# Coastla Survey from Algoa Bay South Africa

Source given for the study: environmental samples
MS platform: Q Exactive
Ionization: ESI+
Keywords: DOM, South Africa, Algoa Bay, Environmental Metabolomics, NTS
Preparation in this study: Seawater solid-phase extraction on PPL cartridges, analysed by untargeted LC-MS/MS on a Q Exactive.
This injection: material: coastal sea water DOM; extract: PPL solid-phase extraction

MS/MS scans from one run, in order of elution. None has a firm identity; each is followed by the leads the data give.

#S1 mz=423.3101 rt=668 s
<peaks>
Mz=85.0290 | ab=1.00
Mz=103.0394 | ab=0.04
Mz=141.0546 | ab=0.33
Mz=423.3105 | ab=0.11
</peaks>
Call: Best ion formula, uncertain: C25H43O5+.
Fragment ions: 85.0290 C4H5O2+; 103.0394 C4H7O3+; 141.0546 C7H9O3+; 423.3105 C25H43O5+ precursor

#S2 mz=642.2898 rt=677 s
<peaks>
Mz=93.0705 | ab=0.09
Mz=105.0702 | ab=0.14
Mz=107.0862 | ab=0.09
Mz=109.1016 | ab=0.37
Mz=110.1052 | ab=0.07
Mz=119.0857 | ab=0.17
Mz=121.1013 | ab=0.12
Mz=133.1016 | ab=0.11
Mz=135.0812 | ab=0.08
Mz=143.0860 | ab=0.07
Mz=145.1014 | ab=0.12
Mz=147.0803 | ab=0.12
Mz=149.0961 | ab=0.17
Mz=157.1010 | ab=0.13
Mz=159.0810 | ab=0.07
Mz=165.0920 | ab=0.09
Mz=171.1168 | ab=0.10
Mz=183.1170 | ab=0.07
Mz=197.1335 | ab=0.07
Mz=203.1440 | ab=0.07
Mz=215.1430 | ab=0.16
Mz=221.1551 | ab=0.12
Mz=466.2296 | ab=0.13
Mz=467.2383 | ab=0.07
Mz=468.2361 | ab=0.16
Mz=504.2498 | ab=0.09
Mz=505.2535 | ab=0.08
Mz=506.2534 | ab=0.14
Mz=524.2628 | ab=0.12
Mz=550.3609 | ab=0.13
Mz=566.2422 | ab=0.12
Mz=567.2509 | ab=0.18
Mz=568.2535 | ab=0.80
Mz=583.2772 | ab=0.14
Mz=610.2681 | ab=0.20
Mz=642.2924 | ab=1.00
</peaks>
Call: Best ion formula, uncertain: C34H44NO11+.
Fragment ions: 93.0705 C7H9+; 105.0702 C8H9+; 107.0862 C8H11+; 109.1016 C8H13+; 119.0857 C9H11+; 135.0812 C9H11O+; 143.0860 C11H11+; 145.1014 C11H13+; 147.0803 C10H11O+; 149.0961 C10H13O+; 157.1010 C12H13+; 159.0810 C11H11O+; 165.0920 C10H13O2+; 171.1168 C13H15+; 183.1170 C14H15+; 197.1335 C15H17+; 203.1440 C14H19O+; 215.1430 C15H19O+; 466.2296 C20H36NO11+; 468.2361 C24H36O9+•; 506.2534 C30H36NO6+; 524.2628 C27H40O10+•; 568.2535 C31H38NO9+; 583.2772 C32H41NO9+•; 642.2924 C34H44NO11+ precursor

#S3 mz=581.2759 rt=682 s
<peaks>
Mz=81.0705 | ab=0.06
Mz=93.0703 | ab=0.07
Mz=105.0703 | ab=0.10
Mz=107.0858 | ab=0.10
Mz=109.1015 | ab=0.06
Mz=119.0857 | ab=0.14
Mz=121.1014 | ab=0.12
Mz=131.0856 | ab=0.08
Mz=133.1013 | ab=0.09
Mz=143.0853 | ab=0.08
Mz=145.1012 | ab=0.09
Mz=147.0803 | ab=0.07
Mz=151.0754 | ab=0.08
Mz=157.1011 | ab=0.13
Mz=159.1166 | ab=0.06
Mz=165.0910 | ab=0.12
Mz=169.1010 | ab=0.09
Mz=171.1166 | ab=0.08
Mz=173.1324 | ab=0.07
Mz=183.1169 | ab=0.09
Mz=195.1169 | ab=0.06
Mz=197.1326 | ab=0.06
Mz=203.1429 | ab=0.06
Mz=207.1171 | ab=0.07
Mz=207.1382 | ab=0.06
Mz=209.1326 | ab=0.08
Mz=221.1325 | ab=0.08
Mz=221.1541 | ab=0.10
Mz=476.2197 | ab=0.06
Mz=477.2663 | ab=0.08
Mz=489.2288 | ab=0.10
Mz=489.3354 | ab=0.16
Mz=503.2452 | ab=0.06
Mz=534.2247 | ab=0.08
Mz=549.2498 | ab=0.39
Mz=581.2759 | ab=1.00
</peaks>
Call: Ion C34H37N4O5+, likely [M+H]+ of C34H36N4O5; structure open.
Fragment ions: 81.0705 C6H9+; 93.0703 C7H9+; 105.0703 C8H9+; 107.0858 C8H11+; 109.1015 C8H13+; 119.0857 C9H11+; 131.0856 C10H11+; 143.0853 C11H11+; 145.1012 C11H13+; 147.0803 C10H11O+; 151.0754 C9H11O2+; 157.1011 C12H13+; 159.1166 C12H15+; 165.0910 C10H13O2+; 169.1010 C13H13+; 171.1166 C13H15+; 173.1324 C13H17+; 183.1169 C14H15+; 195.1169 C15H15+; 197.1326 C15H17+; 203.1429 C14H19O+; 207.1171 C16H15+; 207.1382 C13H19O2+; 209.1326 C16H17+; 221.1325 C17H17+; 221.1541 C14H21O2+; 476.2197 C27H30N3O5+; 477.2663 C31H33N4O+; 489.2288 C31H29N4O2+; 503.2452 C32H31N4O2+; 549.2498 C33H33N4O4+; 581.2759 C34H37N4O5+ precursor
Structure candidates for C34H36N4O5 [M+H]+, most likely first: 27% C=CC1=C(C)c2cc3nc(c4c5[nH]c(cc6[nH]c(cc1n2)C(C)C6CC)c(C)c5C(=O)OC4=O)C(CCC(=O)OC)C3C; 73% not listed

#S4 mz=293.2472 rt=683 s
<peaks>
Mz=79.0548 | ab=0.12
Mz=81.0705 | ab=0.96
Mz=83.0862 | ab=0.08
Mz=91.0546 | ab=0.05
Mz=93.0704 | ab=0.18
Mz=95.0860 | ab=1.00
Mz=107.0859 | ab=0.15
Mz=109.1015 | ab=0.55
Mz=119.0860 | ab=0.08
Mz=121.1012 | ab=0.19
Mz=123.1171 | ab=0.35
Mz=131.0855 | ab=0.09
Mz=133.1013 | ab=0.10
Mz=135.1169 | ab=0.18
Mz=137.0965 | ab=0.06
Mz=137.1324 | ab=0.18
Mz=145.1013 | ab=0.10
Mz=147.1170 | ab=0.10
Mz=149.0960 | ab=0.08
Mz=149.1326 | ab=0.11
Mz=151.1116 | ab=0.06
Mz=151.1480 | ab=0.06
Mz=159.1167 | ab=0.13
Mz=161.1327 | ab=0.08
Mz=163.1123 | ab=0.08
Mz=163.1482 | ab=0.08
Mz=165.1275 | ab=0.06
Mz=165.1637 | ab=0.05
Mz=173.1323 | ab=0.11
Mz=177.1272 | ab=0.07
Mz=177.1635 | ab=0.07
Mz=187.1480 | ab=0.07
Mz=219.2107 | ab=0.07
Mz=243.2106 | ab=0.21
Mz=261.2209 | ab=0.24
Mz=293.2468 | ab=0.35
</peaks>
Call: Tentatively the lipid FA 18:3 methyl ester (C19H32O2, [M+H]+).
Fragment ions: 79.0548 C6H7+; 81.0705 C6H9+; 83.0862 C6H11+; 91.0546 C7H7+; 93.0704 C7H9+; 95.0860 C7H11+; 107.0859 C8H11+; 109.1015 C8H13+; 119.0860 C9H11+; 123.1171 C9H15+; 131.0855 C10H11+; 135.1169 C10H15+; 137.0965 C9H13O+; 137.1324 C10H17+; 145.1013 C11H13+; 147.1170 C11H15+; 149.0960 C10H13O+; 149.1326 C11H17+; 151.1116 C10H15O+; 151.1480 C11H19+; 159.1167 C12H15+; 161.1327 C12H17+; 163.1123 C11H15O+; 163.1482 C12H19+; 165.1275 C11H17O+; 165.1637 C12H21+; 177.1272 C12H17O+; 177.1635 C13H21+; 219.2107 C16H27+; 243.2106 C18H27+; 261.2209 C18H29O+; 293.2468 C19H33O2+ precursor

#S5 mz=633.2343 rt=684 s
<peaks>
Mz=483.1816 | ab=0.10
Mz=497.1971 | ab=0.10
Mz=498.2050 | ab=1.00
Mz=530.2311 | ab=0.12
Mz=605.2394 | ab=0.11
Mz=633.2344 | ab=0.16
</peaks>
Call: Formula candidates: C23H41N2O18+, score 0.70. The first would be C23H40N2O18 as [M+H]+. Under C23H41N2O18+: fragments: 605.2394 C22H41N2O17+, 498.2050 C16H36NO16+, 497.1971 C19H33N2O13+, 483.1816 C18H31N2O13+.

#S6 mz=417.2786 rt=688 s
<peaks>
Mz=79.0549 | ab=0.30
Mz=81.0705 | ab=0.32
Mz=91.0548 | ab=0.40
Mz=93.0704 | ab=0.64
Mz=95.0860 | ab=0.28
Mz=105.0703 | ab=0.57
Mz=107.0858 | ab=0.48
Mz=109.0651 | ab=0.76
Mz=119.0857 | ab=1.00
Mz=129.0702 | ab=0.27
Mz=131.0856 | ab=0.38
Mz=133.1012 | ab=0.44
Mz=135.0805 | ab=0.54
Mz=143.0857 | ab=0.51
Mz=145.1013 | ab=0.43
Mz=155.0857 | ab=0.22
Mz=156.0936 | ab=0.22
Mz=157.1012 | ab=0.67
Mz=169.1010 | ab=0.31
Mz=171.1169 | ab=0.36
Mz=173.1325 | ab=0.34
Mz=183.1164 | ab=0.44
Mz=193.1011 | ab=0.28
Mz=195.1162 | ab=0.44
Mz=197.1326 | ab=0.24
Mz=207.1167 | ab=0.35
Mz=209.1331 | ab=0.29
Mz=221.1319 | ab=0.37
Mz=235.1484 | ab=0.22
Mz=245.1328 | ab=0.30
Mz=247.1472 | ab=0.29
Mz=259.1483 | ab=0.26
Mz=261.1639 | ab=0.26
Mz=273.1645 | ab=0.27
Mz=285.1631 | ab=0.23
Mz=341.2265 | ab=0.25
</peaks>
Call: Best ion formula, uncertain: C29H37O2+. Another ion of the same compound would help confirm this.
Fragment ions: 79.0549 C6H7+; 81.0705 C6H9+; 91.0548 C7H7+; 93.0704 C7H9+; 95.0860 C7H11+; 105.0703 C8H9+; 107.0858 C8H11+; 109.0651 C7H9O+; 119.0857 C9H11+; 129.0702 C10H9+; 131.0856 C10H11+; 135.0805 C9H11O+; 143.0857 C11H11+; 145.1013 C11H13+; 155.0857 C12H11+; 156.0936 C12H12+•; 157.1012 C12H13+; 169.1010 C13H13+; 171.1169 C13H15+; 173.1325 C13H17+; 183.1164 C14H15+; 193.1011 C15H13+; 195.1162 C15H15+; 197.1326 C15H17+; 207.1167 C16H15+; 209.1331 C16H17+; 221.1319 C17H17+; 235.1484 C18H19+; 245.1328 C19H17+; 259.1483 C20H19+; 261.1639 C20H21+; 273.1645 C21H21+; 341.2265 C26H29+

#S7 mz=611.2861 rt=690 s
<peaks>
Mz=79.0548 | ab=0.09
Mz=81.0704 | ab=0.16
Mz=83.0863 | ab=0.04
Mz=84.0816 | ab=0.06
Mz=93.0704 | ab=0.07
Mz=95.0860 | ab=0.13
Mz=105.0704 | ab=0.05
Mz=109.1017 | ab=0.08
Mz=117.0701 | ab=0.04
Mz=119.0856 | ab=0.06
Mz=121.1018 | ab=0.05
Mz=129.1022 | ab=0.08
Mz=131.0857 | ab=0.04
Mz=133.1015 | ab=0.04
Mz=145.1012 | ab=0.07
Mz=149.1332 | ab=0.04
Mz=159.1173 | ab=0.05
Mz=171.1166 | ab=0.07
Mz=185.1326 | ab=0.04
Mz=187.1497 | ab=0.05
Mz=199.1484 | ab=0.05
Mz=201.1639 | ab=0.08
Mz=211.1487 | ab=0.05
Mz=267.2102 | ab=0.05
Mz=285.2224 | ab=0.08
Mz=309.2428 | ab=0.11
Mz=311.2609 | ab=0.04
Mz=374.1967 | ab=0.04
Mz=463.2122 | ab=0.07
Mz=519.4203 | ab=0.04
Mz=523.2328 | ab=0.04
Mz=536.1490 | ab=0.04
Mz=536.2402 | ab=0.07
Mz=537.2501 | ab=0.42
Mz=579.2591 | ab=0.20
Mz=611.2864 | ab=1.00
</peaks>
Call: Best ion formula, uncertain: C35H39N4O6+.
Fragment ions: 79.0548 C6H7+; 81.0704 C6H9+; 83.0863 C6H11+; 84.0816 C5H10N+; 93.0704 C7H9+; 95.0860 C7H11+; 105.0704 C8H9+; 109.1017 C8H13+; 117.0701 C9H9+; 119.0856 C9H11+; 129.1022 C6H13N2O+; 131.0857 C10H11+; 145.1012 C11H13+; 149.1332 C11H17+; 159.1173 C12H15+; 171.1166 C13H15+; 185.1326 C14H17+; 199.1484 C15H19+; 201.1639 C15H21+; 211.1487 C16H19+; 267.2102 C20H27+; 285.2224 C20H29O+; 374.1967 C21H28NO5+; 537.2501 C32H33N4O4+; 611.2864 C35H39N4O6+ precursor

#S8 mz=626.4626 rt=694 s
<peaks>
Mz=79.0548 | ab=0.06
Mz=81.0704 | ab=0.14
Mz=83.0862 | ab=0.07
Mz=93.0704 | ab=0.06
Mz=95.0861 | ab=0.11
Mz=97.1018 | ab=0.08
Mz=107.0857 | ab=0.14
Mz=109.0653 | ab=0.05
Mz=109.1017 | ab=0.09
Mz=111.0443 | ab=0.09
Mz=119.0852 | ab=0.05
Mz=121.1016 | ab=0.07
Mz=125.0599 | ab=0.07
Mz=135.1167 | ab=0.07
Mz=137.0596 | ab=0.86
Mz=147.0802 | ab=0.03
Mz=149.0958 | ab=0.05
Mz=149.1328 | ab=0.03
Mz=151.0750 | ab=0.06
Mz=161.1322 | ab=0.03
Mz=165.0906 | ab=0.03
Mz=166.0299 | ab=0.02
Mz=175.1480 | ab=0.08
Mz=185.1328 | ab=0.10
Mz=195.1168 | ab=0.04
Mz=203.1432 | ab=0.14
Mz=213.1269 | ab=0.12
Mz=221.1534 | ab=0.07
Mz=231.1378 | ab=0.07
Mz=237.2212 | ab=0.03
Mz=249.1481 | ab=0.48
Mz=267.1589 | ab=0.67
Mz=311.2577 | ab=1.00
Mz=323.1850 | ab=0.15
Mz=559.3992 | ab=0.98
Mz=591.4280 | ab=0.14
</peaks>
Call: Best ion formula, uncertain: C35H64NO8+.
Fragment ions: 79.0548 C6H7+; 81.0704 C6H9+; 83.0862 C6H11+; 93.0704 C7H9+; 95.0861 C7H11+; 97.1018 C7H13+; 107.0857 C8H11+; 109.0653 C7H9O+; 109.1017 C8H13+; 111.0443 C6H7O2+; 119.0852 C9H11+; 125.0599 C7H9O2+; 135.1167 C10H15+; 137.0596 C8H9O2+; 149.0958 C10H13O+; 151.0750 C9H11O2+; 175.1480 C13H19+; 185.1328 C14H17+; 203.1432 C14H19O+; 213.1269 C15H17O+; 221.1534 C14H21O2+; 231.1378 C15H19O2+; 249.1481 C15H21O3+; 267.1589 C15H23O4+; 311.2577 C19H35O3+; 323.1850 C18H27O5+; 559.3992 C34H55O6+; 591.4280 C35H59O7+

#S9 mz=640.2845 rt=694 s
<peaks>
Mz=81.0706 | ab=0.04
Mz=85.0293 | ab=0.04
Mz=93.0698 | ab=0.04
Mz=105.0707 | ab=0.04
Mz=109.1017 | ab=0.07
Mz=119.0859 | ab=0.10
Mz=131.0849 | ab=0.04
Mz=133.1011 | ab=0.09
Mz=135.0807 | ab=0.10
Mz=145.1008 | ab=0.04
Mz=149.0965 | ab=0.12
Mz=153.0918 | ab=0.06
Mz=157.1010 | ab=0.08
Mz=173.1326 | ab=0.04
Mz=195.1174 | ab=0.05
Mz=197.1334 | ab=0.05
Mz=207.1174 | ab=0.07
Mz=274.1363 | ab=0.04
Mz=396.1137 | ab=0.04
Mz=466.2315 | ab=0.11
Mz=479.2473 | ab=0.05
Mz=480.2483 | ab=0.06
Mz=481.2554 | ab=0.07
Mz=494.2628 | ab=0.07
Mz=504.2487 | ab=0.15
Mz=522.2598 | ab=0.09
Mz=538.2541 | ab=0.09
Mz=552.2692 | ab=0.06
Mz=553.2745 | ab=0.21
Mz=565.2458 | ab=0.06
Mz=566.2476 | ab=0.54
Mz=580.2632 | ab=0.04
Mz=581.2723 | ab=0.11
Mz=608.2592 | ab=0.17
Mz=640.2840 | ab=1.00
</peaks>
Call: Precursor loses CH4O to 608.2592. Fragments with one fitting formula: 173.1326 C13H17+, 157.1010 C12H13+, 149.0965 C10H13O+, 135.0807 C9H11O+, 119.0859 C9H11+, 109.1017 C8H13+, 93.0698 C7H9+.

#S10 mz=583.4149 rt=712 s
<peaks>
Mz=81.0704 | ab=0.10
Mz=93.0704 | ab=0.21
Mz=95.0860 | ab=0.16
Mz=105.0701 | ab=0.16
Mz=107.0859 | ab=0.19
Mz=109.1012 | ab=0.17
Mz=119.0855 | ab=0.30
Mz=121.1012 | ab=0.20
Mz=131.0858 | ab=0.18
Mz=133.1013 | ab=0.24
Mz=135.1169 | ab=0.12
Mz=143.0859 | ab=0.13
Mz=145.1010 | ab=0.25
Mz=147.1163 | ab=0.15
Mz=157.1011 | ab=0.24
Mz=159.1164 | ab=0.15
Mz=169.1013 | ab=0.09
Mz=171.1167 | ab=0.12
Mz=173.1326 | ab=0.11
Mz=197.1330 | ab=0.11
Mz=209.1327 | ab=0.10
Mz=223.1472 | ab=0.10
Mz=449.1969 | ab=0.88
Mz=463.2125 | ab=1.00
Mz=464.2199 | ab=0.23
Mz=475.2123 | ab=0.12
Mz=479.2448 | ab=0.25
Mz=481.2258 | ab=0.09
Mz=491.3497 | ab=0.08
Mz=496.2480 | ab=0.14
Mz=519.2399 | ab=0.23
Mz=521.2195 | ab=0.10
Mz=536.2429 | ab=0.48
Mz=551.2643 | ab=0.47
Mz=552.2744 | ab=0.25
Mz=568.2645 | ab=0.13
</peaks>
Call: Best ion formula, uncertain: C40H55O3+. Another ion of the same compound would help confirm this.

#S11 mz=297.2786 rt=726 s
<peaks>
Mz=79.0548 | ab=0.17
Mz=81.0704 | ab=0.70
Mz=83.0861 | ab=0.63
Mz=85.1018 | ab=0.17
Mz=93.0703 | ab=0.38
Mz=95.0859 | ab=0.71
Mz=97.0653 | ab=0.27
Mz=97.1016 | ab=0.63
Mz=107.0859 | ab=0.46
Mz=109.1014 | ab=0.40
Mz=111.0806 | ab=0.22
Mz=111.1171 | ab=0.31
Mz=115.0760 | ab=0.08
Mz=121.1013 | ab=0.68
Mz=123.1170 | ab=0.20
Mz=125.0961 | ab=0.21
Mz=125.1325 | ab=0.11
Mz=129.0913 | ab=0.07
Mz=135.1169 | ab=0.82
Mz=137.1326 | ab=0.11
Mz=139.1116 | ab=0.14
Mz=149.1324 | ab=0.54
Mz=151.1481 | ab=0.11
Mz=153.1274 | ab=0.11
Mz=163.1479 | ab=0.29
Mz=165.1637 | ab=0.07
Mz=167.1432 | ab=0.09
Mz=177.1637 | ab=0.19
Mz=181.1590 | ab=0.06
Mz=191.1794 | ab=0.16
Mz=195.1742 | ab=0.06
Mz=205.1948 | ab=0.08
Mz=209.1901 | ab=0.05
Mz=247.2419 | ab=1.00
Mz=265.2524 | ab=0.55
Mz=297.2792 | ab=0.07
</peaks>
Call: Ion C19H37O2+, likely [M+H]+ of C19H36O2; structure open. Likely class: Fatty Acyls.
Fragment ions: 79.0548 C6H7+; 81.0704 C6H9+; 83.0861 C6H11+; 85.1018 C6H13+; 93.0703 C7H9+; 95.0859 C7H11+; 97.0653 C6H9O+; 97.1016 C7H13+; 107.0859 C8H11+; 109.1014 C8H13+; 111.0806 C7H11O+; 111.1171 C8H15+; 115.0760 C6H11O2+; 123.1170 C9H15+; 125.0961 C8H13O+; 125.1325 C9H17+; 129.0913 C7H13O2+; 135.1169 C10H15+; 137.1326 C10H17+; 139.1116 C9H15O+; 149.1324 C11H17+; 151.1481 C11H19+; 153.1274 C10H17O+; 163.1479 C12H19+; 165.1637 C12H21+; 167.1432 C11H19O+; 181.1590 C12H21O+; 195.1742 C13H23O+; 209.1901 C14H25O+; 247.2419 C18H31+; 265.2524 C18H33O+; 297.2792 C19H37O2+ precursor

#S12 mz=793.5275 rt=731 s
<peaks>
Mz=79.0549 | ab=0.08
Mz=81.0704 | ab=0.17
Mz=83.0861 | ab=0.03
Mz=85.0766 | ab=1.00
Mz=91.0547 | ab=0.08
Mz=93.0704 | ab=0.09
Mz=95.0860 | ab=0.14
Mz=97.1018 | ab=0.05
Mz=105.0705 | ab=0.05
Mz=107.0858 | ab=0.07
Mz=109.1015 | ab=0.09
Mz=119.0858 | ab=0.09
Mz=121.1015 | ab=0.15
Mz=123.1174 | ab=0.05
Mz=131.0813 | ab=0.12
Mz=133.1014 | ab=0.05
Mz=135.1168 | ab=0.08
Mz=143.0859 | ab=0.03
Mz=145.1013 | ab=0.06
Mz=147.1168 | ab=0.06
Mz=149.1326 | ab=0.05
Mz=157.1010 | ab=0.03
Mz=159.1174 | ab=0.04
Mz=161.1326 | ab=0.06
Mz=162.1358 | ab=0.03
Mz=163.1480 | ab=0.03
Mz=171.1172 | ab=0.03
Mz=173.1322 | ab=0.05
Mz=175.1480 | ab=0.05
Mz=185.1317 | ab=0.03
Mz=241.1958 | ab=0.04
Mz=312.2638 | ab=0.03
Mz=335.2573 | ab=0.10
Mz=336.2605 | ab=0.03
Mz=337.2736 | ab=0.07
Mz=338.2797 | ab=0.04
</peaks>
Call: Fragments with one fitting formula: 161.1326 C12H17+, 147.1168 C11H15+, 145.1013 C11H13+, 135.1168 C10H15+, 131.0813 C5H11N2O2+, 123.1174 C9H15+, 119.0858 C9H11+, 109.1015 C8H13+, 107.0858 C8H11+, 95.0860 C7H11+, 93.0704 C7H9+, 91.0547 C7H7+, 85.0766 C4H9N2+, 81.0704 C6H9+.

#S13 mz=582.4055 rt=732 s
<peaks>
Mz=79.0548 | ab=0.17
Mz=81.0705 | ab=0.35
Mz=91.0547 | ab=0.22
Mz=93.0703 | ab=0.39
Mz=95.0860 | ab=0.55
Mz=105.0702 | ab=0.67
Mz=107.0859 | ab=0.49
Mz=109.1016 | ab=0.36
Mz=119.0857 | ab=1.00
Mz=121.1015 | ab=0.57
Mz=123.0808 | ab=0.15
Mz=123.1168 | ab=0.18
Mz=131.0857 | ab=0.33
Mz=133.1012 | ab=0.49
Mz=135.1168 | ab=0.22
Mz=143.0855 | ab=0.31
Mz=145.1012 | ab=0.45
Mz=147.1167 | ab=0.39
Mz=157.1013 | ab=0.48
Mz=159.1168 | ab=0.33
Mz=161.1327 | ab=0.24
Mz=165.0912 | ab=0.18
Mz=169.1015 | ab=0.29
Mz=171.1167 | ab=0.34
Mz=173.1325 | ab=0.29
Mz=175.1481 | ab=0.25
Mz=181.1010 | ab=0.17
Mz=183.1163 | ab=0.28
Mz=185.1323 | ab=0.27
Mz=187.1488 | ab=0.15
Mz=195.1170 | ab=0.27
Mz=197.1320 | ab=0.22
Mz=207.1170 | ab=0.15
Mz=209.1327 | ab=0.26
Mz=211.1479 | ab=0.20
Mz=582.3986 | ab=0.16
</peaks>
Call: Fragments with one fitting formula: 173.1325 C13H17+, 171.1167 C13H15+, 169.1015 C13H13+, 161.1327 C12H17+, 159.1168 C12H15+, 157.1013 C12H13+, 147.1167 C11H15+, 145.1012 C11H13+, 143.0855 C11H11+, 135.1168 C10H15+, 131.0857 C10H11+, 123.1168 C9H15+, 123.0808 C8H11O+, 119.0857 C9H11+, 109.1016 C8H13+, 107.0859 C8H11+, 105.0702 C8H9+, 95.0860 C7H11+, 93.0703 C7H9+, 91.0547 C7H7+, 79.0548 C6H7+. Possible markers: 91.0547 (benzyl or tropylium).

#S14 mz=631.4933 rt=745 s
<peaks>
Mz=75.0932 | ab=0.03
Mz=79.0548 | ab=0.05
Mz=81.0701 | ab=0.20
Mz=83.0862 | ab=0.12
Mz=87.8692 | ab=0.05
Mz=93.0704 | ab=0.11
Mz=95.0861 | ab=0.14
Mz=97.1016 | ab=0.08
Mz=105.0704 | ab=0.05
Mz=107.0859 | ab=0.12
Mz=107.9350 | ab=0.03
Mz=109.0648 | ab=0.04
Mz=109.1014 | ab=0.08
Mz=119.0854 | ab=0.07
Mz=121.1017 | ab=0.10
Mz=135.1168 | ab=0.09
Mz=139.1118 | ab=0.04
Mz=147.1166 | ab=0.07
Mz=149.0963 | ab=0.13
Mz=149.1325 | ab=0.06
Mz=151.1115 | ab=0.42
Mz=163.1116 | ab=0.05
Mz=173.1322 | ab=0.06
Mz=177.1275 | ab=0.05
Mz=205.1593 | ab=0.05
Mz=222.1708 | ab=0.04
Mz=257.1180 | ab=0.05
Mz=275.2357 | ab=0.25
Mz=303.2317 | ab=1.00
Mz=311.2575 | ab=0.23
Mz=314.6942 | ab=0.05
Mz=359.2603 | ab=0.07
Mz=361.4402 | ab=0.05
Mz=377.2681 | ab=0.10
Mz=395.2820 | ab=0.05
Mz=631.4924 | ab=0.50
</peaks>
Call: Fragments with one fitting formula: 149.1325 C11H17+, 149.0963 C10H13O+, 147.1166 C11H15+, 135.1168 C10H15+, 119.0854 C9H11+, 109.1014 C8H13+, 107.0859 C8H11+, 97.1016 C7H13+, 95.0861 C7H11+, 93.0704 C7H9+, 81.0701 C6H9+.

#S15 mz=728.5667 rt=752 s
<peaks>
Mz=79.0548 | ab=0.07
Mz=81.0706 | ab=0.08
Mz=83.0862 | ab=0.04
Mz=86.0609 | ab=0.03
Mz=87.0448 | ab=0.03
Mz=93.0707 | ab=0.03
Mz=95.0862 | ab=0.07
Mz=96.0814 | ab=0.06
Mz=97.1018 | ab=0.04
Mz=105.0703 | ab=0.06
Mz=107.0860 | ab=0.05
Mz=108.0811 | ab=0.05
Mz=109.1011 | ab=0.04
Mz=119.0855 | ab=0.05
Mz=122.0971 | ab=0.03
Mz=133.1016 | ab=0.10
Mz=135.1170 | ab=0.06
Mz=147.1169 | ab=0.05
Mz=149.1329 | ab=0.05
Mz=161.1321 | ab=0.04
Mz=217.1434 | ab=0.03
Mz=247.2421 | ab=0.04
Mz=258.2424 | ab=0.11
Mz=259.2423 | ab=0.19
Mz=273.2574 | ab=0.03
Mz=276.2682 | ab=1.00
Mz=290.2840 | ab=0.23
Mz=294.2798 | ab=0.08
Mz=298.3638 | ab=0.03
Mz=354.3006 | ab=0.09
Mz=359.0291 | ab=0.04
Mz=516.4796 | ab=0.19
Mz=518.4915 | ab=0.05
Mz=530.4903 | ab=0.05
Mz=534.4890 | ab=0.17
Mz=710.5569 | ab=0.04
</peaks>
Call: Ion C41H78NO9+, likely [M+H]+ of C41H77NO9; structure open. Likely class: Sphingolipids.
Fragment ions: 79.0548 C6H7+; 81.0706 C6H9+; 95.0862 C7H11+; 96.0814 C6H10N+; 97.1018 C7H13+; 105.0703 C8H9+; 107.0860 C8H11+; 108.0811 C7H10N+; 119.0855 C9H11+; 135.1170 C10H15+; 147.1169 C11H15+; 149.1329 C11H17+; 258.2424 C15H32NO2+; 259.2423 C19H31+; 276.2682 C19H34N+; 290.2840 C20H36N+; 294.2798 C19H36NO+; 354.3006 C21H40NO3+; 516.4796 C34H62NO2+; 534.4890 C34H64NO3+; 710.5569 C41H76NO8+

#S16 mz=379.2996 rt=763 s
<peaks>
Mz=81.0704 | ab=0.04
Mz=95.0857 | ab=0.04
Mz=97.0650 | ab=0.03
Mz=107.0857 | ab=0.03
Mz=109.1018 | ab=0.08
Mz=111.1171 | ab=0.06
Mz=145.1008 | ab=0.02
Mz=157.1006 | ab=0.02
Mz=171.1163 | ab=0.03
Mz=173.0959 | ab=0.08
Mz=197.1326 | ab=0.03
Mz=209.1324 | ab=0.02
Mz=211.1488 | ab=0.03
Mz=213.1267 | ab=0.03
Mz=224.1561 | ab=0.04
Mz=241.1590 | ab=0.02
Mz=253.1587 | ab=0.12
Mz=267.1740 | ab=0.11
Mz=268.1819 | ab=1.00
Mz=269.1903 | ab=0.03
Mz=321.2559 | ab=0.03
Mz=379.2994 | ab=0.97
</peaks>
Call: Formula candidates: C27H39O+, score 0.86. Under C27H39O+: peaks explained: 267.1740 C19H23O+, 253.1587 C18H21O+, 173.0959 C12H13O+, 111.1171 C8H15+, 109.1018 C8H13+, 95.0857 C7H11+.
